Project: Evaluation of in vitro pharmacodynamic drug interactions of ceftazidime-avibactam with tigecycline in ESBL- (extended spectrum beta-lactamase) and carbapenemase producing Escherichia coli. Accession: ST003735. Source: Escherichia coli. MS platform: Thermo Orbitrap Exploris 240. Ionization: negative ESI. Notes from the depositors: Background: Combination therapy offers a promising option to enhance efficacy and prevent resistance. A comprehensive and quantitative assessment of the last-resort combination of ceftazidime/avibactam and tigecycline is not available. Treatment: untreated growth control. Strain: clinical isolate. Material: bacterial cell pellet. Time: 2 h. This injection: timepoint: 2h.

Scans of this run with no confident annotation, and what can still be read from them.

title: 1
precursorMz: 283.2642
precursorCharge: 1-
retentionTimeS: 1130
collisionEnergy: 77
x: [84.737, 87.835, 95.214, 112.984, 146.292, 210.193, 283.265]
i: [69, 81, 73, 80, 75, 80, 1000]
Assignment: Ion formula probably C18H35O2-. This scan alone may not settle the call.

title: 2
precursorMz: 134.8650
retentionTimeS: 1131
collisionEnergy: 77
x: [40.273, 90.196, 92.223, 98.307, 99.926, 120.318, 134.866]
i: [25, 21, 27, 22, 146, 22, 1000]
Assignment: Likely inorganic or metal-containing ion. This scan alone may not settle the call. The spectrum may be mixed.

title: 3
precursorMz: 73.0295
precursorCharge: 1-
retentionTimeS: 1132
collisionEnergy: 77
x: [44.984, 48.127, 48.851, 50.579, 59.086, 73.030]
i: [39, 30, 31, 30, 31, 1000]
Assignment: Ion formula probably C3H5O2-. This scan alone may not settle the call.

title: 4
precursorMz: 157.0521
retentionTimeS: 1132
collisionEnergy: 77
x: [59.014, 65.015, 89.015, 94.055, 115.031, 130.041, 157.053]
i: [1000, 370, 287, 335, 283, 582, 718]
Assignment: Ion C8H5N4-, likely [M-H]- of C8H6N4; structure open. The spectrum may be mixed.
Structure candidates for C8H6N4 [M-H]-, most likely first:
[3-(cyanoamino)phenyl]cyanamide, N#CNc1cccc(NC#N)c1 0.06
[2-(cyanoamino)phenyl]cyanamide, N#CNc1ccccc1NC#N 0.06
quinoxaline-2,3-diimine, N=C1N=c2ccccc2=NC1=N 0.05
[4-(cyanoamino)phenyl]cyanamide, N#CNc1ccc(NC#N)cc1 0.04
other 0.79
Peak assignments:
157.053: C8H5N4- (precursor)
130.041: C7H4N3-
65.015: C3HN2-

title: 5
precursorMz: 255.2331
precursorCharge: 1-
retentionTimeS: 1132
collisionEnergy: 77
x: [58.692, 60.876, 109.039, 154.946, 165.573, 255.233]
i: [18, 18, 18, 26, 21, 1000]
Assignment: Ion formula C16H31O2-; adduct and structure open. This scan alone may not settle the call.

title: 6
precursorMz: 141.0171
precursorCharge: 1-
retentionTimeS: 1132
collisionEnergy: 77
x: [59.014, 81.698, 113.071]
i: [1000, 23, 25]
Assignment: Ion formula probably C4H6NaO4-. This ion alone may not settle the call.
Peak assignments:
59.014: C2H3O2-

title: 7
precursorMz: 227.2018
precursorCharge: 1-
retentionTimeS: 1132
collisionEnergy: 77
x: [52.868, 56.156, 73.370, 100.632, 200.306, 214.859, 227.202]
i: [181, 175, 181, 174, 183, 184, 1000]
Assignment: Ion formula probably C14H27O2-. This scan alone may not settle the call. Some main peaks are unassigned, so the spectrum may be mixed.

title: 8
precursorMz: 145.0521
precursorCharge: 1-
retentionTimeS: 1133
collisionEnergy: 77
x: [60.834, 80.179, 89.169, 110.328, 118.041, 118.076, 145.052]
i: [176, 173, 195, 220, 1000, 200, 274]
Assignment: Ion C7H5N4-, likely [M-H]- of C7H6N4; structure open. This scan alone may not settle the call.
Peak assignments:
145.052: C7H5N4- (precursor)
118.041: C6H4N3-

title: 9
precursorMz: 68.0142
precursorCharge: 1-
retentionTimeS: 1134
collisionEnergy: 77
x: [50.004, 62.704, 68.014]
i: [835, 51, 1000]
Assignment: Ion C3H2NO-, likely [M-H]- of C3H3NO; structure open. This scan alone may not settle the call.
Peak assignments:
68.014: C3H2NO- (precursor)
50.004: C3N-

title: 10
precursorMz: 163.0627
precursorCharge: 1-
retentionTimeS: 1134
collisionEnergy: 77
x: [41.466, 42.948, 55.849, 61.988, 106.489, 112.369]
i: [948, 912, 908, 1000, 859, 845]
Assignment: Ion formula probably C7H7N4O-. This scan alone may not settle the call. Some main peaks are unassigned, so the spectrum may be mixed. The spectrum may be mixed.

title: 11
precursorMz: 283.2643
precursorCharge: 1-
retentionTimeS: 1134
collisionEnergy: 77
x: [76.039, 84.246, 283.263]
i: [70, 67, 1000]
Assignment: Ion formula C18H35O2-; adduct and structure open. This scan alone may not settle the call.

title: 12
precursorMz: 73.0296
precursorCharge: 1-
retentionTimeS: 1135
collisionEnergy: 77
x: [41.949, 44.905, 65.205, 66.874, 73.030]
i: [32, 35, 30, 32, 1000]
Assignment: Ion formula C3H5O2-; adduct and structure open. This scan alone may not settle the call.

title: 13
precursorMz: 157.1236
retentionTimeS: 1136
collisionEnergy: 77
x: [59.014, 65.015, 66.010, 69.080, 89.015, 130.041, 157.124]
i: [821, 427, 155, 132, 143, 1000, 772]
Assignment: Ion C9H17O2-, likely [M-H]- of C9H18O2; structure open. The spectrum may be mixed.

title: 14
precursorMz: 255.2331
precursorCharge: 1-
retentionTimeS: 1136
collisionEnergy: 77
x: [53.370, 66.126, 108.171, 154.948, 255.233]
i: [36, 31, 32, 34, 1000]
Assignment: Ion formula C16H31O2-; adduct and structure open. This scan alone may not settle the call.

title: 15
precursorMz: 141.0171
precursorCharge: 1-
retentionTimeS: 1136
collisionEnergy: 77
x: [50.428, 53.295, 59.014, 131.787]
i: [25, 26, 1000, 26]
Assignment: Ion formula probably C4H6NaO4-. This ion alone may not settle the call.
Peak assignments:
59.014: C2H3O2-

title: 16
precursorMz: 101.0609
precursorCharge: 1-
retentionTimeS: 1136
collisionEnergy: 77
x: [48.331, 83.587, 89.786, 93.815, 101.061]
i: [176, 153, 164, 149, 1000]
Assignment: Ion formula C5H9O2-; adduct and structure open. This scan alone may not settle the call.

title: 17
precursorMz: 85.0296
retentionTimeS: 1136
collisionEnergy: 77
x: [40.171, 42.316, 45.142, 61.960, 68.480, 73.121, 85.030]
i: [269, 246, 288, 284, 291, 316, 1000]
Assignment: Ion formula C4H5O2-; adduct and structure open. This scan alone may not settle the call. Some main peaks are unassigned, so the spectrum may be mixed.

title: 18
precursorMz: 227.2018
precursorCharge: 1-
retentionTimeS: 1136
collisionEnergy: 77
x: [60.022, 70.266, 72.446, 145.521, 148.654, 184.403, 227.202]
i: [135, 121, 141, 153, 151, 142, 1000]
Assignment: Ion formula C14H27O2-; adduct and structure open. This scan alone may not settle the call.

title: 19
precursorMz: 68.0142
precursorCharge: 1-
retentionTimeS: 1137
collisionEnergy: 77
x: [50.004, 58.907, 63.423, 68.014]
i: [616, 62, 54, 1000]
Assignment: Ion C3H2NO-, likely [M-H]- of C3H3NO; structure open. This scan alone may not settle the call.
Peak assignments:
68.014: C3H2NO- (precursor)
50.004: C3N-

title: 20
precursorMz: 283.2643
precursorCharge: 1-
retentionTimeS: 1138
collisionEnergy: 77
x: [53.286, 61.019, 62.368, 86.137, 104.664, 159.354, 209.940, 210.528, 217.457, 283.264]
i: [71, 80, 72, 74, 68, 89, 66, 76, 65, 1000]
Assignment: Ion formula C18H35O2-; adduct and structure open. This scan alone may not settle the call.

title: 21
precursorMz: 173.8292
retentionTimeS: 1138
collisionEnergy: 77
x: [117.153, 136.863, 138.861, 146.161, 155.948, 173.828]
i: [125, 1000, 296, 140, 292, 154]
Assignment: Likely inorganic or metal-containing ion.

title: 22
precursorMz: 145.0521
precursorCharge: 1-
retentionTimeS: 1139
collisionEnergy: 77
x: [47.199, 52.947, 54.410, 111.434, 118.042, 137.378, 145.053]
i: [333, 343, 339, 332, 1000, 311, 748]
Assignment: Ion C7H5N4-, likely [M-H]- of C7H6N4; structure open.

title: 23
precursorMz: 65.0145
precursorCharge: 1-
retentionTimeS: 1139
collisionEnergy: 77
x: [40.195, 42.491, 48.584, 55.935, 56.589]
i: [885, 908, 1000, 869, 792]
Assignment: Ion formula C3HN2-; adduct and structure open. This scan alone may not settle the call. Some main peaks are unassigned, so the spectrum may be mixed.

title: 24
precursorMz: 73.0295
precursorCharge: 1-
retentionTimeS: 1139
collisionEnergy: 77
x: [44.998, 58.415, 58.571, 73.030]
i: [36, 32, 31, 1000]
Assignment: Ion formula probably C3H5O2-. This scan alone may not settle the call.

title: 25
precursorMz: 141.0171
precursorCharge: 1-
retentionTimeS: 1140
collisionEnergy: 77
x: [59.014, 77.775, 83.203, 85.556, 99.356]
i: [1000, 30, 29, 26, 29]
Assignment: Ion formula C4H6NaO4-; adduct and structure open. This ion alone may not settle the call.
Peak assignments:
59.014: C2H3O2-

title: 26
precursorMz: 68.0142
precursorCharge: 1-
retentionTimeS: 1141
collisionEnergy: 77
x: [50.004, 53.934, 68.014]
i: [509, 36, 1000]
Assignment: Ion C3H2NO-, likely [M-H]- of C3H3NO; structure open.
Peak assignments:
68.014: C3H2NO- (precursor)
50.004: C3N-

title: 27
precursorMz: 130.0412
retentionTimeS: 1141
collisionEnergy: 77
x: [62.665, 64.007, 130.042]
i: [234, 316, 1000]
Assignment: Ion C7H4N3-, likely [M-H]- of C7H5N3; structure open. This scan alone may not settle the call.
Structure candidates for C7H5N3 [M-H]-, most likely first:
3-(2-methylpyrazol-3-yl)prop-2-ynenitrile, Cn1nccc1C#CC#N 0.12
2-(1,3-dihydropyrrol-2-ylidene)propanedinitrile, N#CC(C#N)=C1CC=CN1 0.04
2,5,10-triazabicyclo[5.3.0]deca-1(7),2,3,5,8-pentaene, C1=CN=Cc2cc[nH]c2N=1 0.03
other 0.81
Peak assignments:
130.042: C7H4N3- (precursor)
64.007: C3N2-•

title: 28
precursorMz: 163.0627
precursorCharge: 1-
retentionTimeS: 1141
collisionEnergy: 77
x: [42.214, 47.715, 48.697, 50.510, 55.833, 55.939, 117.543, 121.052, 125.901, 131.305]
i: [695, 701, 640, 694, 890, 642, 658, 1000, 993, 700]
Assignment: Ion formula probably C7H7N4O-. Some main peaks are unassigned, so the spectrum may be mixed.

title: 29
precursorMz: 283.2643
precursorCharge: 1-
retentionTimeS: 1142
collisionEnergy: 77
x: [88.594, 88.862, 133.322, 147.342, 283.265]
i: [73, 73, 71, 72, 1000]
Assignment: Ion formula C18H35O2-; adduct and structure open. This scan alone may not settle the call.
